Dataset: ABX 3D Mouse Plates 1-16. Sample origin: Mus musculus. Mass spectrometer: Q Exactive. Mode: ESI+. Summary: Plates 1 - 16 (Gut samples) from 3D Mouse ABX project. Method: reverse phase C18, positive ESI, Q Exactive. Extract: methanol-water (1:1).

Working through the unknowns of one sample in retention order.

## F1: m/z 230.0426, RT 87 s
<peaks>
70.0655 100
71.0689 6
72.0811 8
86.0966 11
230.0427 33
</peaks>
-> Probably not a sample metabolite as such: iron adduct ion, FeC9H18OS+. This scan alone may not settle the call.

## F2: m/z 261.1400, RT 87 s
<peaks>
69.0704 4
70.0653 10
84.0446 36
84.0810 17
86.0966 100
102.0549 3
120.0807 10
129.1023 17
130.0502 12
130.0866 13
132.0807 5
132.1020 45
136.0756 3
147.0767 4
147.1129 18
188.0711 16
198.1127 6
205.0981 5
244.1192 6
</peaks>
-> Low-mass fragments fit 147.1129 C6H15N2O2+, 132.1020 C6H14NO2+, 130.0866 C6H12NO2+, 129.1023 C6H13N2O+, 120.0807 C8H10N+, 86.0966 C5H12N+, 84.0810 C5H10N+, 84.0446 C4H6NO+, 70.0653 C4H8N+.

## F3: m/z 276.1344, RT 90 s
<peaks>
70.0656 29 [C4H8N+]
72.0812 3
84.0808 3
86.0967 8 [C5H12N+]
99.0556 10 [C4H7N2O+]
110.0716 9 [C5H8N3+]
120.0809 16 [C8H10N+]
129.1025 5 [C6H13N2O+]
132.0812 3
146.0602 12 [C9H8NO+]
156.0771 13 [C6H10N3O2+]
159.0923 3
166.0869 4
188.0710 100 [C11H10NO2+ (C3H8N2O lost)]
189.0747 4
205.0974 50 [C11H13N2O2+ (C3H5NO lost)]
276.1341 12 [precursor]
</peaks>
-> Likely Alanyl-tryptophan, CC(N)C(=O)NC(Cc1c[nH]c2ccccc12)C(=O)O or a close isomer (C14H17N3O3, [M+H]+).
Chance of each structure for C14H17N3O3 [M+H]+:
Alanyl-tryptophan, CC(N)C(=O)NC(Cc1c[nH]c2ccccc12)C(=O)O: 72%
not listed: 28%

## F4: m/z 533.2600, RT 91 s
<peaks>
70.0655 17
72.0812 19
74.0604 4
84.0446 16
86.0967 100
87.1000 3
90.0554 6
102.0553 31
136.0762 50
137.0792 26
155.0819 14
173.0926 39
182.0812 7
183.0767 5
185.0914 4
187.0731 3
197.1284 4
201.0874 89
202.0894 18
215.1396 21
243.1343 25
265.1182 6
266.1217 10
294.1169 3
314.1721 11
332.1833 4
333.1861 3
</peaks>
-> Formula candidates: C26H37N4O8+ (score 0.12, explains 95%). Low-mass fragments fit 173.0926 C7H13N2O3+, 155.0819 C7H11N2O2+, 136.0762 C8H10NO+, 102.0553 C4H8NO2+, 90.0554 C3H8NO2+, 86.0967 C5H12N+, 84.0446 C4H6NO+, 72.0812 C4H10N+, 70.0655 C4H8N+.

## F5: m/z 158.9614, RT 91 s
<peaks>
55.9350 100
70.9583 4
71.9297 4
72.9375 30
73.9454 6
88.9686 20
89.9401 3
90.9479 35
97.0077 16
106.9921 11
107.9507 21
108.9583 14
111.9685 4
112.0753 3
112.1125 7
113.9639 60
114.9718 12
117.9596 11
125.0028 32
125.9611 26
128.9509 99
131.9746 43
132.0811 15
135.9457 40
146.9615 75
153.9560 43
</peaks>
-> Reads as inorganic or metal-containing ion.

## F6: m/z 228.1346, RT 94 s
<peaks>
69.0703 4
70.0656 19 [C4H8N+]
72.0811 5 [C4H10N+]
86.0967 100 [C5H12N+]
87.0555 8 [C3H7N2O+]
87.1000 5
141.1025 14 [C7H13N2O+ (C3H5NO2 lost)]
155.1183 23 [C8H15N2O+ (C2H3NO2 lost)]
183.1128 14 [C9H15N2O2+ (CH3NO lost)]
200.1396 17 [C9H18N3O2+ (CO lost)]
</peaks>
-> Tentative composition C10H18N3O3+. Another ion of the same compound would help confirm this.

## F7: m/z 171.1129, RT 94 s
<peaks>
69.0703 8 [C5H9+]
72.0448 8 [C3H6NO+ (C5H9NO lost)]
72.0812 29 [C4H10N+ (C4H5NO2 lost)]
75.0556 25 [C2H7N2O+ (C6H8O lost)]
86.0967 100 [C5H12N+ (C3H3NO2 lost)]
89.0710 12 [C3H9N2O+ (C5H6O lost)]
89.9400 4
107.9508 7
125.9611 8
130.9667 13
143.1182 35 [C7H15N2O+ (CO lost)]
148.9774 36
</peaks>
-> Likely formula C8H14N2O2 ([M+H]+, ion C8H15N2O2+).
Chance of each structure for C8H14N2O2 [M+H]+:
2-methyl-5-propan-2-yl-2,5-dihydropyrazine-3,6-diol, CC1N=C(O)C(C(C)C)N=C1O: 13%
3-(2-methylpropyl)piperazine-2,5-dione, CC(C)CC1NC(=O)CNC1=O: 4%
not listed: 83%

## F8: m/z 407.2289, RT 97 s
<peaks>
60.0449 4 [C2H6NO+]
70.0656 36 [C4H8N+]
72.0812 34 [C4H10N+]
84.0446 20 [C4H6NO+]
84.0812 11 [C5H10N+]
86.0966 100 [C5H12N+]
101.0709 4 [C4H9N2O+]
110.0716 22 [C5H8N3+]
120.0811 73 [C8H10N+]
127.0867 18 [C6H11N2O+]
130.0505 34 [C5H8NO3+]
147.0767 95 [C5H11N2O3+]
147.1136 6 [C6H15N2O2+]
155.0813 5 [C7H11N2O2+]
159.0931 6
170.0620 6
233.1656 28 [C14H21N2O+]
294.1460 10 [C14H20N3O4+]
</peaks>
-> Tentatively Leu-Phe-Gln, CC(C)CC(N)C(=O)NC(Cc1ccccc1)C(=O)NC(CCC(N)=O)C(=O)O or a related isomer (C20H30N4O5, [M+H]+).
Chance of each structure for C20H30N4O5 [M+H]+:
Leu-Phe-Gln, CC(C)CC(N)C(=O)NC(Cc1ccccc1)C(=O)NC(CCC(N)=O)C(=O)O: 21%
Ile-Phe-Gln, CCC(C)C(N)C(=O)NC(Cc1ccccc1)C(=O)NC(CCC(N)=O)C(=O)O: 18%
not listed: 61%
